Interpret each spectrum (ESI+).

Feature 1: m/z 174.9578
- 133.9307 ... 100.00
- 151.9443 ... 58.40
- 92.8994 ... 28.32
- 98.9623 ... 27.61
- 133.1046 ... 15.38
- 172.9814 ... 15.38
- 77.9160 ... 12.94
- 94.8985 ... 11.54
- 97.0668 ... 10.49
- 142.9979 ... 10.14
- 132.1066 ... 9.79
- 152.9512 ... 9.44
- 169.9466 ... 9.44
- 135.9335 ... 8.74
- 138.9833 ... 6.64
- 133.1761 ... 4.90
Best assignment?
Likely inorganic or metal-containing ion. Estimated probability 0.65. RT 7.0 min.

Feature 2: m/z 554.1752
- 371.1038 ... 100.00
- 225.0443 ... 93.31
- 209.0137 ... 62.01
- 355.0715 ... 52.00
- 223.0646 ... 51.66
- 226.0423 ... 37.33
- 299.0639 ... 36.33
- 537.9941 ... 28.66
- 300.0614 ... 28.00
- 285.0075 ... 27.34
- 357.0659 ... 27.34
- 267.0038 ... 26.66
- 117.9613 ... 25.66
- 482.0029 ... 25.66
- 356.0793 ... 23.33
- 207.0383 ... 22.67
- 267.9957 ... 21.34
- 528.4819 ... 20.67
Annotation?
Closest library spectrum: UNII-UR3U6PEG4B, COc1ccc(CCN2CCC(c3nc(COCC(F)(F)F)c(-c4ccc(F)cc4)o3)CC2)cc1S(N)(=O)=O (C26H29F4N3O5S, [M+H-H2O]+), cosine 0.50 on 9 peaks; too weak to name it. RT 7.1 min.

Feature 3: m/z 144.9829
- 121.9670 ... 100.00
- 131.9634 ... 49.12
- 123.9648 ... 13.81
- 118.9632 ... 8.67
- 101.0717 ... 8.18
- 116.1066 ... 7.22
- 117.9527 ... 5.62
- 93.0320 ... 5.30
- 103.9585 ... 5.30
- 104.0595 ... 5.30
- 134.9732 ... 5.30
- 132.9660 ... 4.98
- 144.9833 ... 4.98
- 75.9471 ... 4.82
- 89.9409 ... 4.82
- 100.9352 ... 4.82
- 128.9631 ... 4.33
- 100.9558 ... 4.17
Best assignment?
Likely inorganic or metal-containing ion. Estimated probability 0.80. RT 7.4 min.

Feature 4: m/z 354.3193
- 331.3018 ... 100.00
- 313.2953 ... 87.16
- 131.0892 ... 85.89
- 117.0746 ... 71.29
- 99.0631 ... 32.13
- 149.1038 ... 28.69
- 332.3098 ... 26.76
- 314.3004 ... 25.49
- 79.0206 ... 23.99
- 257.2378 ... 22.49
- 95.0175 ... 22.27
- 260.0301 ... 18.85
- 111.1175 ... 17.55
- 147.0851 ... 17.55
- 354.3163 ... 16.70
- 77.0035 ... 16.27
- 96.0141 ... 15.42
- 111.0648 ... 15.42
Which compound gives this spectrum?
Fragments with one fitting formula: 111.1175 C8H15+. RT 7.8 min.

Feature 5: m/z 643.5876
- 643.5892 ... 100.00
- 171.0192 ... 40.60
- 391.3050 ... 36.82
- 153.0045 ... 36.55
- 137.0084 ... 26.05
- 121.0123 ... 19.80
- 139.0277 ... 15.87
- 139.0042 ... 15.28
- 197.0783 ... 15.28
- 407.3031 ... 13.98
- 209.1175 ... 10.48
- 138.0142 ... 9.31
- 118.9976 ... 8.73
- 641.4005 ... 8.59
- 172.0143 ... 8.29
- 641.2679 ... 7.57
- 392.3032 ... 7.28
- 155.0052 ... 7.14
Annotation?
Unknown. RT 7.8 min.

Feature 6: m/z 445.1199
- 359.0315 ... 100.00
- 91.0574 ... 34.99 C4H11S+
- 360.0309 ... 29.79 C15H15KNO5S+
- 225.0433 ... 25.56 C11H10KN2O+
- 149.0459 ... 18.12
- 429.0883 ... 16.87 C19H22KN2O5S+
- 167.0577 ... 15.38 C6H12KN2O+
- 195.1003 ... 14.89
- 443.1458 ... 14.89
- 227.0300 ... 13.40 C12H12KS+
- 443.2247 ... 13.15
- 153.0542 ... 12.90 C8H9O3+
- 123.0474 ... 11.91 C4H11O2S+
- 211.0981 ... 11.91 C11H15O4+
- 333.1553 ... 10.17
- 141.0960 ... 9.92
- 182.0052 ... 9.92 C6H9KNOS+
- 379.1468 ... 9.92
What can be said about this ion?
Tentative composition C20H26KN2O5S+. Class: Carboxylic acids and derivatives. Estimated probability 0.68. RT 7.9 min.

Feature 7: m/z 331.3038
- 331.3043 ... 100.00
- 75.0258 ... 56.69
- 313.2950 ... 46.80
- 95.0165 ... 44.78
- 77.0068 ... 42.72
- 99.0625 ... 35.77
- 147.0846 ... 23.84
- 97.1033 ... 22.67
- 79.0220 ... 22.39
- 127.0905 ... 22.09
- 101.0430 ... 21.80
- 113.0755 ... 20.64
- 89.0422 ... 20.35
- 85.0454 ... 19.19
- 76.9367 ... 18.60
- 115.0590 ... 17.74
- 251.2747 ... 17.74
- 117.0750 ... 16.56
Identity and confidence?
No annotation. RT 8.1 min.

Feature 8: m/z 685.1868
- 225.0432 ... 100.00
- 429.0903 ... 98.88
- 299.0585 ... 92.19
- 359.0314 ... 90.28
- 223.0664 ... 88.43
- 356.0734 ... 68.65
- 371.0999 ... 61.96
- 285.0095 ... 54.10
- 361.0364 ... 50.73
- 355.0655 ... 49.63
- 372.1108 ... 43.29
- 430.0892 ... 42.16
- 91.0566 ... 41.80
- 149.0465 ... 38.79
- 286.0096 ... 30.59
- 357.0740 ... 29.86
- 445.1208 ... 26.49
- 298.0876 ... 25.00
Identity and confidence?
Likely siloxane background ion. A better scan would help confirm this. Estimated probability 0.93. RT 8.3 min.

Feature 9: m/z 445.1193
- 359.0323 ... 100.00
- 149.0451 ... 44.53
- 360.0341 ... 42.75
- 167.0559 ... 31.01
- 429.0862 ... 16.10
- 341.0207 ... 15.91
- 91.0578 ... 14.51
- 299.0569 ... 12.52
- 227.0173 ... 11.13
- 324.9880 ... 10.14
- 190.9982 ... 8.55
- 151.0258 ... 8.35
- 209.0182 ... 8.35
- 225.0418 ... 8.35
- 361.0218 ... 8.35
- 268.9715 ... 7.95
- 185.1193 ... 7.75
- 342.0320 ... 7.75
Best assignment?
Tentative composition C20H26KN2O5S+. A better scan would help confirm this. RT 8.5 min.

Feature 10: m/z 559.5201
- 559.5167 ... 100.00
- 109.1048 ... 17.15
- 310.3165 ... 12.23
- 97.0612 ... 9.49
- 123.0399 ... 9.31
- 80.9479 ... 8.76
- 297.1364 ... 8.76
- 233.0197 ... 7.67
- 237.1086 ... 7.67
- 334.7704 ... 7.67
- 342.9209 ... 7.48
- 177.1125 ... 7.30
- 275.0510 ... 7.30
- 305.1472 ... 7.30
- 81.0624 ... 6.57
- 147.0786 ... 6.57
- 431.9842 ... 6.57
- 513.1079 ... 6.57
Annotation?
Tentative composition C34H68N2NaO2+. This ion alone may not settle the call. RT 8.8 min.

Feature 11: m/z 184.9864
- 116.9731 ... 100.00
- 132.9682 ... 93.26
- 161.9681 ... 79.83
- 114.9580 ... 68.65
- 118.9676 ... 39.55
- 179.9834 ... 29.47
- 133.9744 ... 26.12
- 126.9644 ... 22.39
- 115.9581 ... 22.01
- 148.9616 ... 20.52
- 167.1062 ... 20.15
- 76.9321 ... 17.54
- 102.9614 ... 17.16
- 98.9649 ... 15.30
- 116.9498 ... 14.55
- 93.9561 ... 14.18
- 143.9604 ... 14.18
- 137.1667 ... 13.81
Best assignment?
Likely inorganic or metal-containing ion. Estimated probability 0.65. RT 8.8 min.

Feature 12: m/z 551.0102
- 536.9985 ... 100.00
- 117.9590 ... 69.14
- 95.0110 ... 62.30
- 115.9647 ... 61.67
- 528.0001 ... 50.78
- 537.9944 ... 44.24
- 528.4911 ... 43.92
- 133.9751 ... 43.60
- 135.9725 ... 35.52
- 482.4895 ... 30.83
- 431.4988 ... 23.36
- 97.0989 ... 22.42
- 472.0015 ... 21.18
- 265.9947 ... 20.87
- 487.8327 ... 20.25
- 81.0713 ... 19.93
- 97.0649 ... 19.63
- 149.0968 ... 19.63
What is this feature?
Fragments with one fitting formula: 149.0968 C10H13O+. RT 8.9 min.

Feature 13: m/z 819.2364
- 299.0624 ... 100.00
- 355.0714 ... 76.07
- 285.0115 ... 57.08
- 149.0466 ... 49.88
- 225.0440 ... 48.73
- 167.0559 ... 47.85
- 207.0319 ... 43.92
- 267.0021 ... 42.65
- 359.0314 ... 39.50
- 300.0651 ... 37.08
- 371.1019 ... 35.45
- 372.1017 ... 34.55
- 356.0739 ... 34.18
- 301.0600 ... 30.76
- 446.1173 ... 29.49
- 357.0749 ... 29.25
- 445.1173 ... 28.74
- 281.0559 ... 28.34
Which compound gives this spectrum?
Likely siloxane background ion. Estimated probability 0.95. RT 9.1 min.

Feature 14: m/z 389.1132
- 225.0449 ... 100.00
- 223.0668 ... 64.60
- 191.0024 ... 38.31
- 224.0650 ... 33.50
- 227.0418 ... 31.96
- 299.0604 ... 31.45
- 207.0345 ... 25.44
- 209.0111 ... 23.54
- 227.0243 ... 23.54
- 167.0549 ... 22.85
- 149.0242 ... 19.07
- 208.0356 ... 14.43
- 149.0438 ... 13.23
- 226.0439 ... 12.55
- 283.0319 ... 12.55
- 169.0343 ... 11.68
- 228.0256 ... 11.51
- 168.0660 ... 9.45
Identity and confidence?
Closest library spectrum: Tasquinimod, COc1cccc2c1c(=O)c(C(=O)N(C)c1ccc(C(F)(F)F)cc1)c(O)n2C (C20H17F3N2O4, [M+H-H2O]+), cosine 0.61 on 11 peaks; too weak to name it. RT 9.1 min.

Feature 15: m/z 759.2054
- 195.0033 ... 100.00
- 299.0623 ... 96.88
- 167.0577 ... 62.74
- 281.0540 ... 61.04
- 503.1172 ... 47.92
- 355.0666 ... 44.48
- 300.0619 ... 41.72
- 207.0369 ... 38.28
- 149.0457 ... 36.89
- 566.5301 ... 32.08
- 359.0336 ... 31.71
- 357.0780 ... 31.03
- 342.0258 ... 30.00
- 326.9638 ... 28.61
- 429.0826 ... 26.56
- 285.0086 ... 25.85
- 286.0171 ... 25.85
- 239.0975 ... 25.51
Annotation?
No annotation. RT 9.1 min.

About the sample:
Instrument: maXis
Run type: blank
Project: CMI - UVA Fecal Metabolomics Rotavirus Dataset
